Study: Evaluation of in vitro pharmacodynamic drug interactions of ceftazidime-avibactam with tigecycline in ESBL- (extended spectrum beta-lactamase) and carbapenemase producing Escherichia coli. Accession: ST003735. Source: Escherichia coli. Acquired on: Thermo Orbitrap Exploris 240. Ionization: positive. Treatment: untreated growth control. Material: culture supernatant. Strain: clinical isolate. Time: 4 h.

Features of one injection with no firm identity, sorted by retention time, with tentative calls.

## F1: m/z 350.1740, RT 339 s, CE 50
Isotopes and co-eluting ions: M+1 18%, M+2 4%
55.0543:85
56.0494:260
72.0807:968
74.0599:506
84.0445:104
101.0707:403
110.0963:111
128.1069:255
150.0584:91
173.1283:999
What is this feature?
[M+H]+ of C14H27N3O5S; a weak lead is Thr-Val-Met, CSCCC(NC(=O)C(NC(=O)C(N)C(C)O)C(C)C)C(=O)O or something close to it. Likely class: Carboxylic acids and derivatives. (p = 0.68).
Peak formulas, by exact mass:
  173.1283 C8H17N2O2+ (C6H11NO3S lost)
  150.0584 C5H12NO2S+
  128.1069 C7H14NO+
  110.0963 C7H12N+
  101.0707 C4H9N2O+
  84.0445 C4H6NO+
  74.0599 C3H8NO+
  72.0807 C4H10N+
  56.0494 C3H6N+
  55.0543 C4H7+
Possible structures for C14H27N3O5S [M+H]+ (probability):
  Thr-Val-Met, CSCCC(NC(=O)C(NC(=O)C(N)C(C)O)C(C)C)C(=O)O: 68%
  Val-Thr-Met, CSCCC(NC(=O)C(NC(=O)C(N)C(C)C)C(C)O)C(=O)O: 5%
  not listed: 27%

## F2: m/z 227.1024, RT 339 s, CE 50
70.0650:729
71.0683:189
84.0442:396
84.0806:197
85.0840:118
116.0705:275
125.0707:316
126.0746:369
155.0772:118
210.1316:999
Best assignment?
Ion C10H15N2O4+, likely [M+H]+ of C10H14N2O4; structure open. Likely class: Carboxylic acids and derivatives. A better scan would help confirm this. (p = 0.78) The spectrum may be mixed.
Peak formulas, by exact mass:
  125.0707 C6H9N2O+ (C4H6O3 lost)
  116.0705 C5H10NO2+ (C5H5NO2 lost)
  84.0806 C5H10N+ (C5H5NO4 lost)
  84.0442 C4H6NO+ (C6H9NO3 lost)
  70.0650 C4H8N+ (C6H7NO4 lost)

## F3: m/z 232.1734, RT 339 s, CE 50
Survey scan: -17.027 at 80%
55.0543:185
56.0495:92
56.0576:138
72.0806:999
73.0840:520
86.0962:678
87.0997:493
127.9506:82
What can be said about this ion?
[M+H]+ of C11H22N2O3; a weak lead is ValylIsoleucine, CCC(C)C(NC(=O)C(N)C(C)C)C(=O)O or something close to it. Likely class: Carboxylic acids and derivatives. What was isolated is the M+1 isotope of that ion. (p = 0.51)

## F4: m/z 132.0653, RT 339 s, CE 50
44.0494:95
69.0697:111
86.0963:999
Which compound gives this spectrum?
Ion formula probably C5H10NO3+. Some main peaks are unassigned, so the spectrum may be mixed. The spectrum may be mixed.

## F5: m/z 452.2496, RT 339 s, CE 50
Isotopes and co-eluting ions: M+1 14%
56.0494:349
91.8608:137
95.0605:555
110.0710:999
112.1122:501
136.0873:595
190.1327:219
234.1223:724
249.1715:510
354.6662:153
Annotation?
Ion formula probably C21H34N5O6+. A better scan would help confirm this. (p = 0.77).
Peak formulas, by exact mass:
  249.1715 C13H21N4O+
  190.1327 C11H16N3+
  136.0873 C7H10N3+
  112.1122 C7H14N+
  110.0710 C5H8N3+
  95.0605 C5H7N2+
  56.0494 C3H6N+

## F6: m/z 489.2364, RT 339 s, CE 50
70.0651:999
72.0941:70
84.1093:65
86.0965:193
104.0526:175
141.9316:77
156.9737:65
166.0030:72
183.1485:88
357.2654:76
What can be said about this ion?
Ion C21H37N4O7S+, likely [M+H]+ of C21H36N4O7S; structure open. Likely class: Polypeptides. A better scan would help confirm this. (p = 0.91).
Peak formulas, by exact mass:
  183.1485 C10H19N2O+
  104.0526 C4H10NS+
  86.0965 C5H12N+
  70.0651 C4H8N+
Possible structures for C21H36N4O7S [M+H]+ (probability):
  CCC(C)C(NC(=O)C1CCCN1C(=O)C(N)CCSC)C(=O)NC(CCC(=O)O)C(=O)O (in silico): 13%
  not listed: 87%

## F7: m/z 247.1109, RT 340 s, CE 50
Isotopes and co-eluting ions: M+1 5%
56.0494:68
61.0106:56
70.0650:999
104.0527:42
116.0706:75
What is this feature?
Likely Methionylproline, CSCCC(N)C(=O)N1CCCC1C(=O)O or a close isomer (C10H18N2O3S, [M+H]+). Likely class: Carboxylic acids and derivatives. (p = 0.73).
Peak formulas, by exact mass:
  116.0706 C5H10NO2+ (C5H9NOS lost)
  104.0527 C4H10NS+ (C6H9NO3 lost)
  70.0650 C4H8N+ (C6H11NO3S lost)
  61.0106 C2H5S+ (C8H14N2O3 lost)
  56.0494 C3H6N+ (C7H13NO3S lost)
Possible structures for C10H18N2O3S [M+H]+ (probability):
  Methionylproline, CSCCC(N)C(=O)N1CCCC1C(=O)O: 73%
  Prolyl-Methionine, CSCCC(NC(=O)C1CCCN1)C(=O)O: 4%
  not listed: 23%

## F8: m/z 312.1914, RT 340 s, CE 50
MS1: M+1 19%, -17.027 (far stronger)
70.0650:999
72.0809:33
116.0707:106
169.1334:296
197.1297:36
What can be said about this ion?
[M+H]+ of C15H25N3O4; a weak lead is Pro-Val-Pro, CC(C)C(NC(=O)C1CCCN1)C(=O)N1CCCC1C(=O)O or something close to it. (p = 0.64).
Peak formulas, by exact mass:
  169.1334 C9H17N2O+ (C6H9NO3 lost)
  116.0707 C5H10NO2+ (C10H16N2O2 lost)
  70.0650 C4H8N+
Possible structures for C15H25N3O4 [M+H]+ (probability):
  Pro-Val-Pro, CC(C)C(NC(=O)C1CCCN1)C(=O)N1CCCC1C(=O)O: 64%
  Val-pro-pro, CC(C)C(N)C(=O)N1CCCC1C(=O)N1CCCC1C(=O)O: 6%
  not listed: 30%

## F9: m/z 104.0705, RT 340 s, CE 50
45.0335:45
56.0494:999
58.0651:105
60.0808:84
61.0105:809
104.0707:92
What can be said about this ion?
Ion C4H10NO2+, likely [M+H]+ of C4H9NO2; structure open. (p = 0.85).
Peak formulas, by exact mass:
  104.0707 precursor
  60.0808 C3H10N+ (CO2 lost)
  58.0651 C3H8N+ (CH2O2 lost)
  56.0494 C3H6N+ (CH4O2 lost)
  45.0335 C2H5O+ (C2H5NO lost)
Possible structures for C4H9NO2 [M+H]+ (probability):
  (3-aminooxetan-3-yl)methanol, NC1(CO)COC1: 11%
  not listed: 89%

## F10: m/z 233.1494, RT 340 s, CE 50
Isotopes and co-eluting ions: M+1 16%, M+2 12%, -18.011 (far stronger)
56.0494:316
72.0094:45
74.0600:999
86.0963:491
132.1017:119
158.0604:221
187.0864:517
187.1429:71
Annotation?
Ion C10H21N2O4+, likely [M+H]+ of C10H20N2O4; structure open. (p = 0.94).
Peak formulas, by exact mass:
  132.1017 C6H14NO2+ (C4H7NO2 lost)
  86.0963 C5H12N+ (C5H9NO4 lost)
  74.0600 C3H8NO+ (C7H13NO3 lost)
  56.0494 C3H6N+ (C7H15NO4 lost)
Possible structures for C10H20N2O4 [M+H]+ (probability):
  Threonylleucine, CC(C)CC(NC(=O)C(N)C(C)O)C(=O)O: 30%
  Thr-Ile, CCC(C)C(NC(=O)C(N)C(C)O)C(=O)O: 10%
  not listed: 60%

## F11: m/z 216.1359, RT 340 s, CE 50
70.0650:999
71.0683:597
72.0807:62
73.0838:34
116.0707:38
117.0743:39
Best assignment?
By mass alone: 72.0807 C4H10N+, 70.0650 C4H8N+. No formula scored well. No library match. The spectrum may be mixed.

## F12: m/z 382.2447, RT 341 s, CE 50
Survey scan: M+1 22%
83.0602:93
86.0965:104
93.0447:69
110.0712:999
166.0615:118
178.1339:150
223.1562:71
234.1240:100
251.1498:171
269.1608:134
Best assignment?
[M+H]+ of C18H31N5O4; a weak lead is CCC(C)C(N)C(=O)NC(Cc1cnc[nH]1)C(=O)NC(CC(C)C)C(=O)O or something close to it. Likely class: Polypeptides. (p = 0.53).
Peak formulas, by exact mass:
  269.1608 C12H21N4O3+ (C6H11NO lost)
  251.1498 C12H19N4O2+ (C6H13NO2 lost)
  234.1240 C12H16N3O2+ (C6H16N2O2 lost)
  178.1339 C10H16N3+
  166.0615 C7H8N3O2+
  110.0712 C5H8N3+
  93.0447 C5H5N2+
  86.0965 C5H12N+
  83.0602 C4H7N2+
Possible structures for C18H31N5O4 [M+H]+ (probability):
  CC(C)CC(N)C(=O)NC(Cc1cnc[nH]1)C(=O)NC(CC(C)C)C(=O)O: 15%
  CCC(C)C(NC(=O)C(Cc1cnc[nH]1)NC(=O)C(N)CC(C)C)C(=O)O: 9%
  CCC(C)C(N)C(=O)NC(Cc1cnc[nH]1)C(=O)NC(CC(C)C)C(=O)O: 5%
  CCC(C)C(N)C(=O)NC(Cc1cnc[nH]1)C(=O)NC(C(=O)O)C(C)CC: 4%
  not listed: 67%

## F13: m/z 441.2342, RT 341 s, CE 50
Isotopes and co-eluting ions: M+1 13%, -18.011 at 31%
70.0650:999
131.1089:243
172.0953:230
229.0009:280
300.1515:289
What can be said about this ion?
Ion C20H33N4O7+, likely [M+H]+ of C20H32N4O7; structure open. A better scan would help confirm this. (p = 0.93).
Peak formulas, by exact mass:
  70.0650 C4H8N+

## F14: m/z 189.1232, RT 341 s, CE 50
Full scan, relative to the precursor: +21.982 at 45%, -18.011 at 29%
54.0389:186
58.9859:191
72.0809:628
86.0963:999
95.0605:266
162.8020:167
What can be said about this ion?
Ion C8H17N2O3+, likely [M+H]+ of C8H16N2O3; structure open. Likely class: Carboxylic acids and derivatives. (p = 0.75).
Peak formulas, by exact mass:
  95.0605 C5H7N2+ (C3H10O3 lost)
  86.0963 C5H12N+ (C3H5NO3 lost)
  72.0809 C4H10N+ (C4H7NO3 lost)
Possible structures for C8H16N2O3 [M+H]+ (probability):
  Gly-Ile, CCC(C)C(NC(=O)CN)C(=O)O: 13%
  not listed: 87%

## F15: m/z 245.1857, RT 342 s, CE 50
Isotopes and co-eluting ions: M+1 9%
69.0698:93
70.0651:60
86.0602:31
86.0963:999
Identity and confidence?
[M+H]+ of C12H24N2O3; a weak lead is H-Leu-Ile-OH, CCC(C)C(NC(=O)C(N)CC(C)C)C(=O)O or something close to it. Likely class: Carboxylic acids and derivatives. (p = 0.57).
Peak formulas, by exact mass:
  86.0963 C5H12N+ (C7H13NO3 lost)
  70.0651 C4H8N+ (C8H17NO3 lost)
  69.0698 C5H9+ (C7H16N2O3 lost)
